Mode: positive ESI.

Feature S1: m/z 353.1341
15-100%	164.070 [C9H10NO2+ (loss of C7H11NO5)] 289.115 [C12H19NO7+•] 307.126 317.112 [C16H17N2O5+ (loss of 2 H2O)] 335.122 [C16H19N2O6+ (loss of H2O)] 335.161 336.109 353.132 [C16H21N2O7+ (precursor)]
0-15%	109.064 [C7H9O+] 110.060 [C6H8NO+] 124.075 [C7H10NO+] 135.080 [C9H11O+] 138.055 [C7H8NO2+] 145.101 152.070 [C8H10NO2+] 173.096 [C12H13O+ (loss of C4H8N2O6)] 182.081 [C9H12NO3+ (loss of C7H9NO4)] 201.090 [C13H13O2+ (loss of C3H8N2O5)] 215.107 [C14H15O2+ (loss of C2H6N2O5)] 219.113 [C12H15N2O2+ (loss of C4H6O5)] 243.102 [C15H15O3+ (loss of CH6N2O4)] 246.112 [C14H16NO3+ (loss of C2H5NO4)] 261.118 271.099 272.091 [C15H14NO4+ (loss of CH7NO3)] 275.101 290.100 291.133 [C15H19N2O4+ (loss of CH2O3)] 292.116 [C15H18NO5+ (loss of CH3NO2)] 293.112 [C14H17N2O5+ (loss of C2H4O2)] 307.164 308.112 [C15H18NO6+ (loss of CH3NO)] 309.142 317.147 318.098 335.084
Identity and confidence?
Tentative composition C16H21N2O7+. Retention 128 s.

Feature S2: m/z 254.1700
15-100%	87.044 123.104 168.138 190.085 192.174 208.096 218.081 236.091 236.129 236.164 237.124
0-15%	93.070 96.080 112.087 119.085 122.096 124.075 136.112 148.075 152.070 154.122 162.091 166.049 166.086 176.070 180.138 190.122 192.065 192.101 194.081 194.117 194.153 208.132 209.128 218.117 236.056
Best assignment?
Low-mass fragments fit 136.112 C9H14N+, 122.096 C8H12N+, 119.085 C9H11+, 112.087 C5H10N3+, 96.080 C6H10N+, 93.070 C7H9+. No confident formula. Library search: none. Retention 131 s.

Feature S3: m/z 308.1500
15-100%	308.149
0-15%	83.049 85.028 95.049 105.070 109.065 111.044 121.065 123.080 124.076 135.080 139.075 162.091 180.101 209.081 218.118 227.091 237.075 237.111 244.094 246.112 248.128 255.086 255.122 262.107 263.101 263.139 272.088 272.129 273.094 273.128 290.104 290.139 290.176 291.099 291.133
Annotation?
Reads as calcium adduct ion (CaC13H27NO3Na+). Retention 127 s.

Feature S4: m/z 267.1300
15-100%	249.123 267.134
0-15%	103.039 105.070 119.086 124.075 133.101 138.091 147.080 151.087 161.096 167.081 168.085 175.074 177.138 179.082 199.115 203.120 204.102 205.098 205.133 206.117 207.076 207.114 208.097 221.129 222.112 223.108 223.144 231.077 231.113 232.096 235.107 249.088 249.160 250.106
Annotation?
Reads as calcium adduct ion (CaC10H27O3S+). Retention 141 s.

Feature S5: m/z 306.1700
15-100%	306.169 [C17H24NO4+ (precursor)]
0-15%	83.049 [C5H7O+] 95.049 [C6H7O+] 96.080 [C6H10N+] 105.070 [C8H9+] 109.065 [C7H9O+ (loss of C10H15NO3)] 111.044 [C6H7O2+ (loss of C11H17NO2)] 119.085 [C9H11+ (loss of C8H13NO4)] 123.080 [C8H11O+ (loss of C9H13NO3)] 125.059 [C7H9O2+ (loss of C10H15NO2)] 135.080 [C9H11O+ (loss of C8H13NO3)] 151.075 [C9H11O2+ (loss of C8H13NO2)] 153.054 [C8H9O3+ (loss of C9H15NO)] 165.091 [C10H13O2+ (loss of C7H11NO2)] 167.070 [C9H11O3+ (loss of C8H13NO)] 179.069 [C10H11O3+ (loss of C7H13NO)] 189.091 [C12H13O2+ (loss of C5H11NO2)] 197.080 [C10H13O4+ (loss of C7H11N)] 207.064 [C11H11O4+ (loss of C6H13N)] 207.101 [C12H15O3+ (loss of C5H9NO)] 225.075 225.111 [C12H17O4+ (loss of C5H7N)] 235.059 235.095 [C13H15O4+ (loss of C4H9N)] 243.086 253.070 253.106 270.111 271.080 271.116 274.144 [C16H20NO3+ (loss of CH4O)] 278.139 [C15H20NO4+ (loss of C2H4)] 288.088 288.127 288.161 289.121
Identity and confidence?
Tentative composition C17H24NO4+. A better scan would help confirm this. Retention 135 s.

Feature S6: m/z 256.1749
15-100%	89.060 [C4H9O2+ (loss of C6H17NO4)] 133.086 239.148 [C10H23O6+ (loss of NH3)]
0-15%	87.044 107.070 132.066 134.060 138.127 151.096 [C6H15O4+ (loss of C4H11NO2)] 152.070 164.070 168.101 177.112 [C8H17O4+ (loss of C2H9NO2)] 178.085 192.064 192.100 193.084 195.122 [C8H19O5+ (loss of C2H7NO)] 196.096 196.133 210.077 210.111 210.149 220.059 220.095 220.133 238.070 238.106 238.143 238.179
What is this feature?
[M+NH4]+ of C10H22O6; best candidate, uncertain: pentaethylene glycol, OCCOCCOCCOCCOCCO. Retention 138 s.
Chance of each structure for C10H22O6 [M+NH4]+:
- 0.51 pentaethylene glycol, OCCOCCOCCOCCOCCO
- 0.49 not listed

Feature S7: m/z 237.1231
15-100%	219.113 [C12H15N2O2+ (loss of H2O)] 237.123 [C12H17N2O3+ (precursor)]
0-15%	87.044 [C4H7O2+ (loss of C8H10N2O)] 91.054 [C7H7+ (loss of C5H10N2O3)] 93.070 [C7H9+ (loss of C5H8N2O3)] 105.070 [C8H9+ (loss of C4H8N2O3)] 107.085 [C8H11+ (loss of C4H6N2O3)] 109.065 [C7H9O+ (loss of C5H8N2O2)] 119.085 [C9H11+ (loss of C3H6N2O3)] 122.060 [C7H8NO+ (loss of C5H9NO2)] 135.080 [C9H11O+ (loss of C3H6N2O2)] 136.075 [C8H10NO+ (loss of C4H7NO2)] 140.070 [C7H10NO2+ (loss of C5H7NO)] 145.101 150.091 [C9H12NO+ (loss of C3H5NO2)] 151.086 [C8H11N2O+ (loss of C4H6O2)] 159.065 160.068 163.075 [C10H11O2+ (loss of C2H6N2O)] 164.070 [C9H10NO2+ (loss of C3H7NO)] 175.086 [C10H11N2O+ (loss of C2H6O2)] 175.123 [C11H15N2+ (loss of CH2O3)] 177.065 [C9H9N2O2+ (loss of C3H8O)] 177.102 [C10H13N2O+ (loss of C2H4O2)] 178.086 [C10H12NO2+ (loss of C2H5NO)] 191.083 191.118 [C11H15N2O+ (loss of CH2O2)] 192.101 [C11H14NO2+ (loss of CH3NO)] 193.096 [C10H13N2O2+ (loss of C2H4O)] 193.133 [C11H17N2O+ (loss of CO2)] 201.065 201.103 [C12H13N2O+ (loss of 2 H2O)] 209.128 [C11H17N2O2+ (loss of CO)] 219.078 219.148 220.096 [C12H14NO3+ (loss of NH3)]
Best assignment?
Tentative composition C12H17N2O3+. Retention 128 s.

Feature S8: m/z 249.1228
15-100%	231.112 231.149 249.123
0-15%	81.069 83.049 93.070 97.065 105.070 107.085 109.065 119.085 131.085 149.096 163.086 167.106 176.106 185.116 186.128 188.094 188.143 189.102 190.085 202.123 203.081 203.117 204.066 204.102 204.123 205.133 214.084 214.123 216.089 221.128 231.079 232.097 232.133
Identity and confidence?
Tentative composition C13H17N2O3+. Retention 131 s.

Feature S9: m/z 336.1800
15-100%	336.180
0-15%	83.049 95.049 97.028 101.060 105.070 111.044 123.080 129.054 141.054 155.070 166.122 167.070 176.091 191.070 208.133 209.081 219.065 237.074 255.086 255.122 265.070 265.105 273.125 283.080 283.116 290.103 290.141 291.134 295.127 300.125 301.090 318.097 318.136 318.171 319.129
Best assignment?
Tentative composition C18H26NO5+. Retention 127 s.

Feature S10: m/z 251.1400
15-100%	215.118 [C13H15N2O+ (loss of 2 H2O)] 233.128 [C13H17N2O2+ (loss of H2O)] 251.139 [C13H19N2O3+ (precursor)]
0-15%	88.039 [C3H6NO2+ (loss of C10H13NO)] 91.054 [C7H7+ (loss of C6H12N2O3)] 105.070 [C8H9+ (loss of C5H10N2O3)] 122.060 [C7H8NO+ (loss of C6H11NO2)] 124.076 [C7H10NO+ (loss of C6H9NO2)] 135.080 [C9H11O+ (loss of C4H8N2O2)] 136.076 [C8H10NO+ (loss of C5H9NO2)] 138.054 [C7H8NO2+ (loss of C6H11NO)] 140.070 [C7H10NO2+ (loss of C6H9NO)] 146.060 [C9H8NO+ (loss of C4H11NO2)] 149.096 [C10H13O+ (loss of C3H6N2O2)] 162.091 [C10H12NO+ (loss of C3H7NO2)] 163.075 [C10H11O2+ (loss of C3H8N2O)] 176.107 [C11H14NO+ (loss of C2H5NO2)] 177.090 [C11H13O2+ (loss of C2H6N2O)] 178.086 [C10H12NO2+ (loss of C3H7NO)] 187.124 188.106 [C12H14NO+ (loss of CH5NO2)] 189.102 [C11H13N2O+ (loss of C2H6O2)] 189.138 [C12H17N2+ (loss of CH2O3)] 190.122 [C12H16NO+ (loss of CH3NO2)] 192.102 [C11H14NO2+ (loss of C2H5NO)] 205.100 205.134 206.082 [C11H12NO3+ (loss of C2H7N)] 206.117 [C12H16NO2+ (loss of CH3NO)] 207.113 [C11H15N2O2+ (loss of C2H4O)] 215.084 219.113 [C12H15N2O2+ (loss of CH4O)] 223.144 [C12H19N2O2+ (loss of CO)] 233.092 234.076 234.111 [C13H16NO3+ (loss of NH3)]
Identity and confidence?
Ion C13H19N2O3+, likely [M+H]+ of C13H18N2O3; structure open. Retention 137 s.

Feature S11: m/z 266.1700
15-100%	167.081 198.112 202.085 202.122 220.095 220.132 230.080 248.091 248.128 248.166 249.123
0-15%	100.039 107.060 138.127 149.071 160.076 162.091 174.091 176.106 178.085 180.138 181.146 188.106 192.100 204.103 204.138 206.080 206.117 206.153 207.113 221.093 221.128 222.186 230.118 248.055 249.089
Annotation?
Low-mass fragments fit 138.127 C9H16N+, 107.060 C6H7N2+. No confident formula. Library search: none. Retention 136 s.

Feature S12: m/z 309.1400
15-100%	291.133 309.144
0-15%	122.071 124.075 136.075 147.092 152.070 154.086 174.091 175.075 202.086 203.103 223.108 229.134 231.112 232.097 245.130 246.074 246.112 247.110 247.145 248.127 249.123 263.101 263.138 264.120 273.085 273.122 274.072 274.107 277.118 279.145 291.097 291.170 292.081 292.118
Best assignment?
Low-mass fragments fit 154.086 C8H12NO2+, 147.092 C9H11N2+, 124.075 C7H10NO+. No confident formula. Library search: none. Retention 137 s.

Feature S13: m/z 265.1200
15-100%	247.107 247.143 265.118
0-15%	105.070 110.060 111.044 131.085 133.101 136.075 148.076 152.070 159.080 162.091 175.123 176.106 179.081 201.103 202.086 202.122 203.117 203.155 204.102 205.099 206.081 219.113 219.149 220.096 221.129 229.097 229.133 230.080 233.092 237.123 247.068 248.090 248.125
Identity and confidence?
Precursor loses CO2 to 221.129, CH2O2 to 219.113. Low-mass fragments fit 111.044 C6H7O2+. No confident formula. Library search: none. Retention 133 s.

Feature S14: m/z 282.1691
15-100%	282.169 [C15H24NO4+ (precursor)]
0-15%	84.081 [C5H10N+ (loss of C10H14O4)] 105.070 [C8H9+ (loss of C7H15NO4)] 107.085 [C8H11+ (loss of C7H13NO4)] 110.060 [C6H8NO+ (loss of C9H16O3)] 119.085 [C9H11+ (loss of C6H13NO4)] 150.091 [C9H12NO+ (loss of C6H12O3)] 152.070 [C8H10NO2+ (loss of C7H14O2)] 162.091 [C10H12NO+ (loss of C5H12O3)] 176.107 [C11H14NO+ (loss of C4H10O3)] 178.086 [C10H12NO2+ (loss of C5H12O2)] 182.118 [C10H16NO2+ (loss of C5H8O2)] 182.154 [C11H20NO+ (loss of C4H4O3)] 190.085 192.101 [C11H14NO2+ (loss of C4H10O2)] 194.117 [C11H16NO2+ (loss of C4H8O2)] 208.097 [C11H14NO3+ (loss of C4H10O)] 208.133 [C12H18NO2+ (loss of C3H6O2)] 218.081 218.117 [C13H16NO2+ (loss of C2H8O2)] 220.096 [C12H14NO3+ (loss of C3H10O)] 220.133 [C13H18NO2+ (loss of C2H6O2)] 222.113 [C12H16NO3+ (loss of C3H8O)] 222.148 [C13H20NO2+ (loss of C2H4O2)] 236.090 236.128 [C13H18NO3+ (loss of C2H6O)] 236.164 [C14H22NO2+ (loss of CH2O2)] 237.123 246.076 246.110 246.131 254.185 264.086 264.123 264.159 [C15H22NO3+ (loss of H2O)] 265.118
Annotation?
Ion C15H24NO4+, likely [M+H]+ of C15H23NO4; structure open. Retention 135 s.

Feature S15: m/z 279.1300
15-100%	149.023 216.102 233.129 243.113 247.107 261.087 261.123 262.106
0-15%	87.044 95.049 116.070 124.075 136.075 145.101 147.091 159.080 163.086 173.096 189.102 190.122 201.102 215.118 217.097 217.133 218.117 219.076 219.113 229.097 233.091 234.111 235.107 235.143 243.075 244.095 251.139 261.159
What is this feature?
Low-mass fragments fit 136.075 C8H10NO+, 116.070 C5H10NO2+. No confident formula. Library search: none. Retention 132 s.

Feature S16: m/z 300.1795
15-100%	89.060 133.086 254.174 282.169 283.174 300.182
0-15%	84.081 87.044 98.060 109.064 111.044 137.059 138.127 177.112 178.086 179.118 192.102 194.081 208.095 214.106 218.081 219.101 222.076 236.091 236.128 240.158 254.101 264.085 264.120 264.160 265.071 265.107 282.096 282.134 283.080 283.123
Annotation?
Precursor loses H2O to 282.169, CH2O2 to 254.174. Tentative formulas, best first: C15H26NO5+ (54% of fragment height). If right, neutral C15H25NO5, [M+H]+. Under C15H26NO5+: fragments: 282.169 C15H24NO4+, 264.160 C15H22NO3+, 254.174 C14H24NO3+, 240.158 C13H22NO3+, 214.106 C10H16NO4+, 177.112 C8H17O4+, 98.060 C5H8NO+, 89.060 C4H9O2+, 87.044 C4H7O2+, 84.081 C5H10N+. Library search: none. Retention 133 s.
